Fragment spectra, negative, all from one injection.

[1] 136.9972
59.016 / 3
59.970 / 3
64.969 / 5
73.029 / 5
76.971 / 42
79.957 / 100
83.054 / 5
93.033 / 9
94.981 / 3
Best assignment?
Likely inorganic or metal-containing ion.

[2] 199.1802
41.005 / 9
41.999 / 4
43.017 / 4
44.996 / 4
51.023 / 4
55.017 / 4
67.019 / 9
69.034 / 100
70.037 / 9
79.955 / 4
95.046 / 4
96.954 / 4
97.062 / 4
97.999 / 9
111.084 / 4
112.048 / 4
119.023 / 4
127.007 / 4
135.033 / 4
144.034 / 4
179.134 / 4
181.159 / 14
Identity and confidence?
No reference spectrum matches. Formula candidates: C11H23N2O- (score 0.40, explains 37%).

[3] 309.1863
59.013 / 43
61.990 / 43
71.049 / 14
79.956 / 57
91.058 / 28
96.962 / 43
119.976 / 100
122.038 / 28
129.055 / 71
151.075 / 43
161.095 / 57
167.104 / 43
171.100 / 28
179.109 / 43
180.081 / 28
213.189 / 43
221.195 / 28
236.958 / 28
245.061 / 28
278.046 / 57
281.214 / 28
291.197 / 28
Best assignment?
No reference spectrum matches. Formula: undetermined.

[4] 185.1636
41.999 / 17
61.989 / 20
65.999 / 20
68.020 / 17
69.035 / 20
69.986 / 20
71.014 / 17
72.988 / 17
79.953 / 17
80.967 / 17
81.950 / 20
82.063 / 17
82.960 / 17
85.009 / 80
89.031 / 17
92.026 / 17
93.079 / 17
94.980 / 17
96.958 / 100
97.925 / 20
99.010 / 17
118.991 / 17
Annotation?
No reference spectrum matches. Formula: undetermined.

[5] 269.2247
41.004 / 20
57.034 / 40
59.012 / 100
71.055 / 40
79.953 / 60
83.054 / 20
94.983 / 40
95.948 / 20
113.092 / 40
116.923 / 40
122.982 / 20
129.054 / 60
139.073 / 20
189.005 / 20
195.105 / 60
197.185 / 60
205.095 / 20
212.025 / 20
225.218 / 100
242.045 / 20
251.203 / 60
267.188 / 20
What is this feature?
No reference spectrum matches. Formula: undetermined.

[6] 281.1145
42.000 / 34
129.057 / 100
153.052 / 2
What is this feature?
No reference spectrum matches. Formula candidates: C13H17N2O5- (score 0.52, explains 82%). The first would be C13H18N2O5 as [M-H]-. If C13H17N2O5-: fragment formulas: 129.057 C6H9O3-, 42.000 CNO-.

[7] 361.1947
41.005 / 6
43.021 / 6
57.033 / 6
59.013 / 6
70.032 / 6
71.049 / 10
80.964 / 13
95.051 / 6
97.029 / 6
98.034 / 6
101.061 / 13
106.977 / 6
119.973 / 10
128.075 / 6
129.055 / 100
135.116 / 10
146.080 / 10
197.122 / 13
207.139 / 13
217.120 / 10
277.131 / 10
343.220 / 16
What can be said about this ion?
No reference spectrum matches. Formula candidates: C16H29N2O7- (score 0.10, explains 77%).

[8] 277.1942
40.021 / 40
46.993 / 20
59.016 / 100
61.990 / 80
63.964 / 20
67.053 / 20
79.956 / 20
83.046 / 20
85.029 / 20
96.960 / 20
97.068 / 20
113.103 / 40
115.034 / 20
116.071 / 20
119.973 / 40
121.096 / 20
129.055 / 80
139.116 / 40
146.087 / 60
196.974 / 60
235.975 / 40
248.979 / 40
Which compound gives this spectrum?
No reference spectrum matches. Formula: undetermined.

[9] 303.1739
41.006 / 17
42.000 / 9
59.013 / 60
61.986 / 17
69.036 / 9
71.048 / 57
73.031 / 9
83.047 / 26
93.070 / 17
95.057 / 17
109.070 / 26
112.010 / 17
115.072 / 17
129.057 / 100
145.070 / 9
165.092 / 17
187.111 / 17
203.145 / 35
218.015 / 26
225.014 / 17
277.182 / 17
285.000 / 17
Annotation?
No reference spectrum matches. Formula: undetermined.

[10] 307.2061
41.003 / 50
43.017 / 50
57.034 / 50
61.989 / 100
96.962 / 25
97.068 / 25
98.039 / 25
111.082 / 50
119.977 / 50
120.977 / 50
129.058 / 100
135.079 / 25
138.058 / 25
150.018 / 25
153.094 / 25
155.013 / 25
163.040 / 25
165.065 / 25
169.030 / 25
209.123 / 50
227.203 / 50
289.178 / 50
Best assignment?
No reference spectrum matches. Formula: undetermined.

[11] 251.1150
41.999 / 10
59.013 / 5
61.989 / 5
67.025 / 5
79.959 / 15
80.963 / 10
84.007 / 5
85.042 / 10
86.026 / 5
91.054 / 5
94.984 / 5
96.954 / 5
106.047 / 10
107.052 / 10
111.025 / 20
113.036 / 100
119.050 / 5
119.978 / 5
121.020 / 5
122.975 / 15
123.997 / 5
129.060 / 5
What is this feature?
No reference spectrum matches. Formula candidates: C11H15N4O3- (score 0.25, explains 56%).

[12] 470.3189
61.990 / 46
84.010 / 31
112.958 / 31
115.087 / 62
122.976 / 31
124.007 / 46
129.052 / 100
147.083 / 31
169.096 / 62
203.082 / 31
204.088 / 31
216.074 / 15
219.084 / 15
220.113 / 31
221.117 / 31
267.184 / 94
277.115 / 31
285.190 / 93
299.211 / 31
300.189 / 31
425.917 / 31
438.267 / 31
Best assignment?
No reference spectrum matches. Formula: undetermined.

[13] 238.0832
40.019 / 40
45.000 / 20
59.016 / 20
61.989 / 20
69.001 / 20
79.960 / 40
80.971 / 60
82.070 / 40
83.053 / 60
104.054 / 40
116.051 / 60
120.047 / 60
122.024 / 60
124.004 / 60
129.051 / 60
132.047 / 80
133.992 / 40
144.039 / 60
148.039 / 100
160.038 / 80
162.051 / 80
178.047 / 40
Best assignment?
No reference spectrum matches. Formula: undetermined. Neutral losses: C6H6 to 160.038.

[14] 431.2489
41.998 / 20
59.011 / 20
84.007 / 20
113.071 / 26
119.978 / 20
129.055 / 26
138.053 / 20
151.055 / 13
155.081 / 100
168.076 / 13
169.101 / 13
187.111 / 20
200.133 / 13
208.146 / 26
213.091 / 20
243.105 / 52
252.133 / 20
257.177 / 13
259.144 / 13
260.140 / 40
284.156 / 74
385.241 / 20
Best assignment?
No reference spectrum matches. Formula candidates: C19H35N4O7- (score 0.18, explains 89%).

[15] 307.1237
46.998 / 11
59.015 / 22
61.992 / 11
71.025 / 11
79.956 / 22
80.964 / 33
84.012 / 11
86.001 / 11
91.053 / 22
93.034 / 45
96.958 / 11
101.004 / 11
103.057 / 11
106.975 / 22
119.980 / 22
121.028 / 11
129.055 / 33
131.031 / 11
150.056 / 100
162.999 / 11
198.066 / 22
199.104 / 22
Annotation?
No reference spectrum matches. Formula: undetermined.

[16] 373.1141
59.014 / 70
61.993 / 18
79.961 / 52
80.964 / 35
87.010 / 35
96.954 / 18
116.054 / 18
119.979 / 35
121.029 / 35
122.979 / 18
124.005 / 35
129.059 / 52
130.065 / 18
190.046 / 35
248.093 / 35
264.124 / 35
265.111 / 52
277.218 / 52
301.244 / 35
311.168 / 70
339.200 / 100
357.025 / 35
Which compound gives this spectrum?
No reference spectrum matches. Formula: undetermined.

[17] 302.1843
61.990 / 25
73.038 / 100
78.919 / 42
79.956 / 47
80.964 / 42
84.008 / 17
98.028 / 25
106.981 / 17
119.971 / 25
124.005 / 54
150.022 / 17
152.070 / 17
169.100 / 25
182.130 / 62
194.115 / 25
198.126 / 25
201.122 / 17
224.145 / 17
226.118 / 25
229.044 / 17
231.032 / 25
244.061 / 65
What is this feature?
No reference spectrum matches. Formula: undetermined.

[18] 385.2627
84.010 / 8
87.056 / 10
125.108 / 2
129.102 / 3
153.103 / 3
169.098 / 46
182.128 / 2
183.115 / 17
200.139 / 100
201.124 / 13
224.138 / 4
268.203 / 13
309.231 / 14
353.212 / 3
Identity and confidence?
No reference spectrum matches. Formula: undetermined.

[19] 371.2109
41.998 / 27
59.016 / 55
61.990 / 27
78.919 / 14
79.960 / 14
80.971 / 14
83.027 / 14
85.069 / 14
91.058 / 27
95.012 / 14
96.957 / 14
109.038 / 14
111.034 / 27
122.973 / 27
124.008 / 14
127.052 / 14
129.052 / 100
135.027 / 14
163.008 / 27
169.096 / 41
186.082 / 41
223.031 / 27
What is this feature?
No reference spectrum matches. Formula: undetermined.

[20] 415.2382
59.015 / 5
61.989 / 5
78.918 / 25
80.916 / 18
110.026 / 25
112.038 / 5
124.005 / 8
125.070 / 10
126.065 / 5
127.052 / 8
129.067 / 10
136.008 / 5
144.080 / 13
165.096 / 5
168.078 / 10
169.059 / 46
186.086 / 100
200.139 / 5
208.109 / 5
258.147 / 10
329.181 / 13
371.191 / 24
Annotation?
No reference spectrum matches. Formula: undetermined.

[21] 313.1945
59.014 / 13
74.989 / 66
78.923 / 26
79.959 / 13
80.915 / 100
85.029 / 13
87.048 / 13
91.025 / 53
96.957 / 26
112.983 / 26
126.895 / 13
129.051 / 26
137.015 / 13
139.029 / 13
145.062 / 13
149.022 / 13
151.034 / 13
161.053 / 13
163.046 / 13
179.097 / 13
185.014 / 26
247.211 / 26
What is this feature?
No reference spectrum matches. Formula: undetermined.

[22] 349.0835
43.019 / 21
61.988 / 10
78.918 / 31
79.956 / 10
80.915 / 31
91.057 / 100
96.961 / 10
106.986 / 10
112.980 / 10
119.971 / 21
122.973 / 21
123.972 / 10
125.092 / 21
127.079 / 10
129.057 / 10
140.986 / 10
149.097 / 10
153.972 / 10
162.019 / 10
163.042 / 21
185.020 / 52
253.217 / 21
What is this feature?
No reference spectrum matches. Formula: undetermined.

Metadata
Organism or sample type: Haliotis discus hannai
Instrument: ABI Sciex 5600 TripleTOF
Preparation in this study: Hepatopancreas of three pooled abalones ground in liquid nitrogen, extracted with methanol:acetonitrile:water 2:2:1, dried and reconstituted; HILIC UHPLC (BEH Amide) on TripleTOF 6600, positive and negative mode.
Study design: Juvenile Pacific abalone were acclimated at 10 °C or 30 °C for 62 days, then exposed to acute 31 °C heat stress. Hepatopancreas metabolomes were compared before and after heat exposure to study metabolic adaptation to heat.
Method: negative ion mode, HILIC
Treatment: 31 °C acute heat for 3 hours
Material: hepatopancreas
Acclimation: 30 °C for 62 days
Study: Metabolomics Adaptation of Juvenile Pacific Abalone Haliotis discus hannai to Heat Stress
